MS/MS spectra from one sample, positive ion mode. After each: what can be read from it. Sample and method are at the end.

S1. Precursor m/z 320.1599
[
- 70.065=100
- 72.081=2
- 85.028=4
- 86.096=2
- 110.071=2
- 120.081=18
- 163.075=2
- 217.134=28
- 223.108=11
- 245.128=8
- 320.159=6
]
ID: Likely Pro-Phe-Gly, O=C(O)CNC(=O)C(Cc1ccccc1)NC(=O)C1CCCN1 or a close isomer (C16H21N3O4, [M+H]+). (p = 0.78). Retention 2.1 min.
Ranked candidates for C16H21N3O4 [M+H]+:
  Pro-Phe-Gly, O=C(O)CNC(=O)C(Cc1ccccc1)NC(=O)C1CCCN1: 78%
  not listed: 22%
Assigned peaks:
  320.159: C16H22N3O4+ precursor
  245.128: C14H17N2O2+ (loss of C2H5NO2)
  223.108: C11H15N2O3+ (loss of C5H7NO)
  217.134: C13H17N2O+
  120.081: C8H10N+
  70.065: C4H8N+

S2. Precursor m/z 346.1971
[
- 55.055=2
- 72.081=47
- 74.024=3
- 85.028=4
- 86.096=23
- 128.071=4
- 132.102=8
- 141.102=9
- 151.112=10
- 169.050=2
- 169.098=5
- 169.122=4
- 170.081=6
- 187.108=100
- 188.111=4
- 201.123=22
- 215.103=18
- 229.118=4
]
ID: [M+H]+ of C15H27N3O6; a weak lead is Asp-Val-Leu, CC(C)CC(NC(=O)C(NC(=O)C(N)CC(=O)O)C(C)C)C(=O)O or something close to it. (p = 0.51). Retention 2.3 min.
Assigned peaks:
  215.103: C9H15N2O4+
  201.123: C9H17N2O3+
  187.108: C8H15N2O3+
  170.081: C8H12NO3+
  169.122: C10H17O2+
  169.098: C8H13N2O2+
  151.112: C10H15O+
  141.102: C7H13N2O+
  132.102: C6H14NO2+
  128.071: C6H10NO2+
  86.096: C5H12N+
  72.081: C4H10N+

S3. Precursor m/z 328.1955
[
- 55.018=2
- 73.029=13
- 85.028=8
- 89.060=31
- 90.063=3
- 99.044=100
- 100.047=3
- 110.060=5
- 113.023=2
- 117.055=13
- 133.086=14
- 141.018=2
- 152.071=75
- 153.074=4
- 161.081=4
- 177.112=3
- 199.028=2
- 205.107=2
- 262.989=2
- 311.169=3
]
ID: Ion formula probably C13H30NO8+. (p = 0.68). Retention 2.2 min.
Assigned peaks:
  152.071: C8H10NO2+
  133.086: C6H13O3+
  117.055: C5H9O3+
  99.044: C5H7O2+
  89.060: C4H9O2+
  85.028: C4H5O2+
  73.029: C3H5O2+

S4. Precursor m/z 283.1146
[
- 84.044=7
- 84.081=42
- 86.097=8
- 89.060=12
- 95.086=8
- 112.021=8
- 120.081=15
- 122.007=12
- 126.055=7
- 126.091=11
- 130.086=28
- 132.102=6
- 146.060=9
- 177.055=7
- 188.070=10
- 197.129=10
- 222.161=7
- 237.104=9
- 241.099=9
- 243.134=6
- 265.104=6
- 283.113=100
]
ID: Tentative formulas, best first: C10H23N2O3S2+ (69% of fragment height). Mass differences fit H2O to 265.104. Small ions: 132.102 C6H14NO2+, 126.091 C7H12NO+, 120.081 C8H10N+, 95.086 C7H11+, 89.060 C4H9O2+, 84.044 C4H6NO+. Commonly read as 120.081 (phenylalanine immonium), 89.060 (polyethylene glycol unit), 84.044 (glutamate or glutamine fragment), though other structures fit. Retention 2.2 min.

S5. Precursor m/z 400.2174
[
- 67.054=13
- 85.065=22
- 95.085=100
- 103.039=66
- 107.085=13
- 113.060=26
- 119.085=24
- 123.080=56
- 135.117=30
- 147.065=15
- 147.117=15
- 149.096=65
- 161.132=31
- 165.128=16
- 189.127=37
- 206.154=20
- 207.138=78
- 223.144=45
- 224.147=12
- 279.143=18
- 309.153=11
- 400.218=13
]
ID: Tentative formulas, best first: C16H34NO10+ (91% of fragment height). If C16H34NO10+: fragment formulas: 309.153 C13H25O8+, 279.143 C12H23O7+, 207.138 C13H19O2+, 206.154 C13H20NO+, 189.127 C13H17O+, 165.128 C11H17O+, 161.132 C12H17+, 149.096 C10H13O+, 147.117 C11H15+, 147.065 C6H11O4+, 135.117 C10H15+, 123.080 C8H11O+, 119.085 C9H11+, 113.060 C6H9O2+, 107.085 C8H11+, 103.039 C4H7O3+, 95.085 C7H11+, 85.065 C5H9O+, 67.054 C5H7+. Retention 2.3 min.

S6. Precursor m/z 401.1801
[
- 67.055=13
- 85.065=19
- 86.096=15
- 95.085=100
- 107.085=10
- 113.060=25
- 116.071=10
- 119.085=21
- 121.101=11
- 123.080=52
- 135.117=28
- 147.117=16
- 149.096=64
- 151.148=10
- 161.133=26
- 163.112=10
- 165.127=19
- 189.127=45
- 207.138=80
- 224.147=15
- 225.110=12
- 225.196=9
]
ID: Small ions: 165.127 C11H17O+, 163.112 C11H15O+, 161.133 C12H17+, 151.148 C11H19+, 149.096 C10H13O+, 147.117 C11H15+, 135.117 C10H15+, 123.080 C8H11O+, 121.101 C9H13+, 119.085 C9H11+, 116.071 C5H10NO2+, 113.060 C6H9O2+, 107.085 C8H11+, 95.085 C7H11+, 86.096 C5H12N+, 85.065 C5H9O+, 67.055 C5H7+. Retention 2.3 min.

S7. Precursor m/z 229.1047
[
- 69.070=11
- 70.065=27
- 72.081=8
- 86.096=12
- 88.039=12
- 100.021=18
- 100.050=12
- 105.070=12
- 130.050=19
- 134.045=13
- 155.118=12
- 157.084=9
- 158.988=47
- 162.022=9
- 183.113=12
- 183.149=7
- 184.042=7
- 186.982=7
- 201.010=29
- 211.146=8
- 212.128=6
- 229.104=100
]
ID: Small ions: 155.118 C8H15N2O+, 105.070 C8H9+, 100.050 C3H6N3O+, 86.096 C5H12N+, 72.081 C4H10N+, 70.065 C4H8N+, 69.070 C5H9+. Commonly read as 86.096 (leucine or isoleucine immonium), 70.065 (proline immonium), though other structures fit. Retention 2.1 min.

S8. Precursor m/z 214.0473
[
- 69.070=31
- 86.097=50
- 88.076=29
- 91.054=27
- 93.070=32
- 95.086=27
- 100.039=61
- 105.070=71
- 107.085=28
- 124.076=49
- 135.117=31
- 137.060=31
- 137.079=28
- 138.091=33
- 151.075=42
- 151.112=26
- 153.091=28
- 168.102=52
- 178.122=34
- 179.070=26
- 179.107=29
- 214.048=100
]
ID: Ion formula probably C10H9NNaO3+. This ion alone may not settle the call. Retention 2.3 min.

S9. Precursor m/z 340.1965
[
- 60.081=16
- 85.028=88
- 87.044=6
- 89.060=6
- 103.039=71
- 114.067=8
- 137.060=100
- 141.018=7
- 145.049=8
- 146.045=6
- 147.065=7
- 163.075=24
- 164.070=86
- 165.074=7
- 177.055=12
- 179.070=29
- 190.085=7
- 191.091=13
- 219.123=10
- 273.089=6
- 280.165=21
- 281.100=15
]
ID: Ion formula probably C14H30NO8+. This scan alone may not settle the call. (p = 0.89). Retention 2.3 min.
Assigned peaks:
  219.123: C10H19O5+
  191.091: C8H15O5+
  179.070: C10H11O3+
  177.055: C10H9O3+
  164.070: C9H10NO2+
  163.075: C10H11O2+
  147.065: C6H11O4+
  145.049: C6H9O4+
  141.018: C6H5O4+
  137.060: C8H9O2+
  103.039: C4H7O3+
  89.060: C4H9O2+
  87.044: C4H7O2+
  85.028: C4H5O2+

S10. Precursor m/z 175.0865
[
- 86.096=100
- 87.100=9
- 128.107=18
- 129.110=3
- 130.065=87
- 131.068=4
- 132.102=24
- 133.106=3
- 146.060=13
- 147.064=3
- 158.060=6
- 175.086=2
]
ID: Tentatively indole-3-acetamide, NC(=O)Cc1c[nH]c2ccccc12 (C10H10N2O, [M+H]+). Much of the strong signal is not assigned to this ion. Retention 2.2 min.

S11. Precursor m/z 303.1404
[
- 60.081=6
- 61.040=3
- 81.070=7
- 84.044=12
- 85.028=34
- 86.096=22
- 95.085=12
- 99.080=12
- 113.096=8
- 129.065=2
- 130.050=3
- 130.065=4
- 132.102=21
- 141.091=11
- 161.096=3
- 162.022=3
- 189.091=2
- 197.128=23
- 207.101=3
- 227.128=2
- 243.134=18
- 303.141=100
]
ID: Small ions: 141.091 C8H13O2+, 129.065 C5H9N2O2+, 113.096 C7H13O+, 99.080 C6H11O+, 95.085 C7H11+, 86.096 C5H12N+, 85.028 C4H5O2+, 84.044 C4H6NO+, 81.070 C6H9+, 60.081 C3H10N+. Commonly read as 86.096 (leucine or isoleucine immonium), 85.028 (the acylcarnitine marker), 84.044 (glutamate or glutamine fragment), though other structures fit. Retention 2.2 min.

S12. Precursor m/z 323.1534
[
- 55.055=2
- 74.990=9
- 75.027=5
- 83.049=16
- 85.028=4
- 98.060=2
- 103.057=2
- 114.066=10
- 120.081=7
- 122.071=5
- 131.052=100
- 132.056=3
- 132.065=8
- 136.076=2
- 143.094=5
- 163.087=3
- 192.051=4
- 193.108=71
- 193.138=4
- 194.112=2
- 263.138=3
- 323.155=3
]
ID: Tentative formulas, best first: C15H23N4O2S+ (85% of fragment height). Small ions: 122.071 C6H8N3+, 120.081 C8H10N+, 114.066 C4H8N3O+, 83.049 C5H7O+. Retention 2.3 min.

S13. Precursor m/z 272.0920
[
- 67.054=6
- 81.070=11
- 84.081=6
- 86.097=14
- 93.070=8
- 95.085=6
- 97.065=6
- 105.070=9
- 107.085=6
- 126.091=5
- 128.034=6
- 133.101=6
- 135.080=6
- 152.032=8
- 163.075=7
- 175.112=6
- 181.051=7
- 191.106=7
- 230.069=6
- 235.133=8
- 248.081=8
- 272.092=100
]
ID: Likely formula C10H19NO4S ([M+Na]+, ion C10H19NNaO4S+). This ion alone may not settle the call. (p = 0.89). Retention 2.1 min.
Assigned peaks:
  272.092: C10H19NNaO4S+ precursor
  163.075: C10H11O2+
  152.032: C5H7NNaO3+
  135.080: C9H11O+
  133.101: C10H13+
  128.034: C5H6NO3+
  126.091: C7H12NO+
  107.085: C8H11+
  105.070: C8H9+
  97.065: C6H9O+
  95.085: C7H11+
  93.070: C7H9+
  86.097: C5H12N+
  84.081: C5H10N+
  81.070: C6H9+
  67.054: C5H7+

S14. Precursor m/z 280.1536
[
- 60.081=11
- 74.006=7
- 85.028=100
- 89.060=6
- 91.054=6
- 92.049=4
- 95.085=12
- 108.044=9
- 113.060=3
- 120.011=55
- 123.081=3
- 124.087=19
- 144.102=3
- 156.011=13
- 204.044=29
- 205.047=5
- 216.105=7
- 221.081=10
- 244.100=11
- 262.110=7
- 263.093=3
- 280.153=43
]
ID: Ion formula probably C15H22NO4+. Retention 2.2 min.

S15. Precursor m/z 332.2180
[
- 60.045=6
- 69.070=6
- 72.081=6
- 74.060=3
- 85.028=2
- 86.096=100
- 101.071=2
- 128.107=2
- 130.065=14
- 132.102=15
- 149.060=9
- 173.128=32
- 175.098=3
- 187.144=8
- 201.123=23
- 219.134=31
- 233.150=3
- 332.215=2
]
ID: [M+H]+ of C15H29N3O5; a weak lead is Leu-Ser-Ile, CCC(C)C(NC(=O)C(CO)NC(=O)C(N)CC(C)C)C(=O)O or something close to it. (p = 0.51). Retention 2.2 min.
Ranked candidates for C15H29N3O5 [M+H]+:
  Ile-Ser-Ile, CCC(C)C(N)C(=O)NC(CO)C(=O)NC(C(=O)O)C(C)CC: 11%
  Leu-Ser-Leu, CC(C)CC(N)C(=O)NC(CO)C(=O)NC(CC(C)C)C(=O)O: 6%
  Ile-Ser-Leu, CCC(C)C(N)C(=O)NC(CO)C(=O)NC(CC(C)C)C(=O)O: 4%
  Leu-Ser-Ile, CCC(C)C(NC(=O)C(CO)NC(=O)C(N)CC(C)C)C(=O)O: 4%
  not listed: 75%
Assigned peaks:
  332.215: C15H30N3O5+ precursor
  219.134: C9H19N2O4+
  201.123: C9H17N2O3+
  187.144: C9H19N2O2+
  173.128: C8H17N2O2+
  149.060: C9H9O2+
  132.102: C6H14NO2+
  130.065: C9H8N+
  86.096: C5H12N+
  72.081: C4H10N+
  69.070: C5H9+
  60.045: C2H6NO+

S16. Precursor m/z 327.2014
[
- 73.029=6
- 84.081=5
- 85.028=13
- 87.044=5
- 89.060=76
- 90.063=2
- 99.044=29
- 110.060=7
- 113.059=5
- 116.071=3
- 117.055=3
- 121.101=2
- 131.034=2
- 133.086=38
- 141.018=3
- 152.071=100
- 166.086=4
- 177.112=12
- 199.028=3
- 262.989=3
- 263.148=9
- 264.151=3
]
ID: The ion is C14H31O8+. (p = 1.00). Retention 2.2 min.
Assigned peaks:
  263.148: C12H23O6+ (loss of C2H8O2)
  177.112: C8H17O4+
  133.086: C6H13O3+
  113.059: C6H9O2+
  99.044: C5H7O2+
  89.060: C4H9O2+
  87.044: C4H7O2+
  85.028: C4H5O2+
  73.029: C3H5O2+

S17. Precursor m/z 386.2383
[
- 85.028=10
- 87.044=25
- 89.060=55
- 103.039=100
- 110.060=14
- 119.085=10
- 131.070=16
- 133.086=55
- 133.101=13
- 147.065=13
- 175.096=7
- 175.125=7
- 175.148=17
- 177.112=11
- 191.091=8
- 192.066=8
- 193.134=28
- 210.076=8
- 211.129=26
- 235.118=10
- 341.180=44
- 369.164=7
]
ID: Reads as magnesium adduct ion (MgC18H36NO6+). (p = 0.56). Retention 2.2 min.

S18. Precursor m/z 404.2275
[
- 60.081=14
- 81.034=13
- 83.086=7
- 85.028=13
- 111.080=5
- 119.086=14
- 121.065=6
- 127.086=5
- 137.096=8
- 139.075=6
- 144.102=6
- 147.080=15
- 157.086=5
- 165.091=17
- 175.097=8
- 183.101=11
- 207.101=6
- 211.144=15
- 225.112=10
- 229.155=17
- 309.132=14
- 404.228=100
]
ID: Ion formula probably C19H34NO8+. This scan alone may not settle the call. (p = 0.82). Retention 2.2 min.
Assigned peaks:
  404.228: C19H34NO8+ precursor
  309.132: C16H21O6+ (loss of C3H13NO2)
  225.112: C12H17O4+
  207.101: C12H15O3+
  183.101: C10H15O3+
  175.097: C8H15O4+
  165.091: C10H13O2+
  157.086: C8H13O3+
  147.080: C10H11O+
  139.075: C8H11O2+
  137.096: C9H13O+
  121.065: C8H9O+
  119.086: C9H11+
  111.080: C7H11O+
  85.028: C4H5O2+
  83.086: C6H11+
  81.034: C5H5O+

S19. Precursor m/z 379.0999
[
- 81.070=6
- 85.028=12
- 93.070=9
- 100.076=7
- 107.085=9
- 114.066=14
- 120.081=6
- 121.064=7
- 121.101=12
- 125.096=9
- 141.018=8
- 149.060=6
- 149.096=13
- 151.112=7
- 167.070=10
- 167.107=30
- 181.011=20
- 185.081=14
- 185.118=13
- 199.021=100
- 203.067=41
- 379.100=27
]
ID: Likely formula C16H20O9 ([M+Na]+, ion C16H20NaO9+). This scan alone may not settle the call. (p = 0.85). Retention 2.1 min.
Assigned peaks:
  379.100: C16H20NaO9+ precursor
  203.067: C10H12NaO3+
  199.021: C6H8NaO6+
  185.118: C10H17O3+
  185.081: C9H13O4+
  181.011: C6H6NaO5+
  167.107: C10H15O2+
  167.070: C9H11O3+
  151.112: C10H15O+
  149.096: C10H13O+
  149.060: C9H9O2+
  141.018: C6H5O4+
  125.096: C8H13O+
  121.101: C9H13+
  121.064: C8H9O+
  107.085: C8H11+
  93.070: C7H9+
  85.028: C4H5O2+
  81.070: C6H9+

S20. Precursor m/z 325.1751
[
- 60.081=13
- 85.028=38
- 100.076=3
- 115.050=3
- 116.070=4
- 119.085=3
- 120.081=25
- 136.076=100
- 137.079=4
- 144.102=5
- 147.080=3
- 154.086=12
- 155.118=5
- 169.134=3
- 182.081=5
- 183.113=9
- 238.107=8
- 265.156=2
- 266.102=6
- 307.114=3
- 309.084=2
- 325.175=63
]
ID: Ion formula probably C16H25N2O5+. This scan alone may not settle the call. (p = 0.72). Retention 2.3 min.
Assigned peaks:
  325.175: C16H25N2O5+ precursor
  266.102: C13H16NO5+ (loss of C3H9N)
  238.107: C12H16NO4+ (loss of C4H9NO)
  183.113: C9H15N2O2+
  182.081: C9H12NO3+
  155.118: C8H15N2O+
  154.086: C8H12NO2+
  144.102: C7H14NO2+
  136.076: C8H10NO+
  120.081: C8H10N+
  116.070: C5H10NO2+
  85.028: C4H5O2+
  60.081: C3H10N+

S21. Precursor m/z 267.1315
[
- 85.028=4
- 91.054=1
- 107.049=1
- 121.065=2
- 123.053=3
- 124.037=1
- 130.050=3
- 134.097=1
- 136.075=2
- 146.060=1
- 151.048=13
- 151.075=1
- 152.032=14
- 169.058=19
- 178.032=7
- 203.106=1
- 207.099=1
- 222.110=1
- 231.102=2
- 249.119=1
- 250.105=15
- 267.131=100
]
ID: Likely hexanoylglutamine, CCCCCC(=O)NC(CCC(N)=O)C(=O)O or a close isomer (C11H20N2O4, [M+Na]+). (p = 0.87). Retention 2.2 min.
Ranked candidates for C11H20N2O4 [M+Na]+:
  hexanoylglutamine, CCCCCC(=O)NC(CCC(N)=O)C(=O)O: 35%
  isocaproylglutamine, CC(C)CCC(=O)NC(CCC(N)=O)C(=O)O: 7%
  not listed: 58%
Assigned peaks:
  267.131: C11H20N2NaO4+ precursor
  250.105: C11H17NNaO4+ (loss of NH3)
  222.110: C10H17NNaO3+ (loss of CH3NO)
  207.099: C10H16NaO3+ (loss of CH4N2O)
  169.058: C5H10N2NaO3+ (loss of C6H10O)
  152.032: C5H7NNaO3+
  151.075: C9H11O2+
  151.048: C5H8N2NaO2+
  146.060: C9H8NO+
  136.075: C8H10NO+
  134.097: C9H12N+
  130.050: C5H8NO3+
  124.037: C4H7NNaO2+
  123.053: C4H8N2NaO+
  121.065: C8H9O+
  107.049: C7H7O+
  91.054: C7H7+
  85.028: C4H5O2+

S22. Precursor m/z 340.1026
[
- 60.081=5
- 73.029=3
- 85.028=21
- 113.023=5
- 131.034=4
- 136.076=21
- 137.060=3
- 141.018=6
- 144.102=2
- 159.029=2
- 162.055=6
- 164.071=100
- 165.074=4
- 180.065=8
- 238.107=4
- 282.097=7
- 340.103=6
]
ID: Likely formula C15H17NO8 ([M+H]+, ion C15H18NO8+). Likely class: Organooxygen compounds. (p = 0.76). Retention 2.3 min.
Ranked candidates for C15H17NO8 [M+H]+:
  C=CC(=O)Nc1ccc(OC2OC(C(=O)O)C(O)C(O)C2O)cc1: 5%
  6-Hydroxy-5-methoxyindole glucuronide, COc1cc2cc[nH]c2cc1OC1OC(C(=O)O)C(O)C(O)C1O: 5%
  5-Hydroxy-6-methoxyindole glucuronide, COc1cc2[nH]ccc2cc1OC1OC(C(=O)O)C(O)C(O)C1O: 4%
  not listed: 86%
Assigned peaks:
  340.103: C15H18NO8+ precursor
  282.097: C13H16NO6+ (loss of C2H2O2)
  238.107: C12H16NO4+
  180.065: C9H10NO3+
  164.071: C9H10NO2+
  162.055: C9H8NO2+
  141.018: C6H5O4+
  136.076: C8H10NO+
  131.034: C5H7O4+
  113.023: C5H5O3+
  85.028: C4H5O2+
  60.081: C3H10N+

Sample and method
Organism or sample type: Homo sapiens
Acquired on: Q Exactive
Run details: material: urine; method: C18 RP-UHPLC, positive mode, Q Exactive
Project: IIN - Seed Urine Data
Keywords: Urine, Diabetes, Human
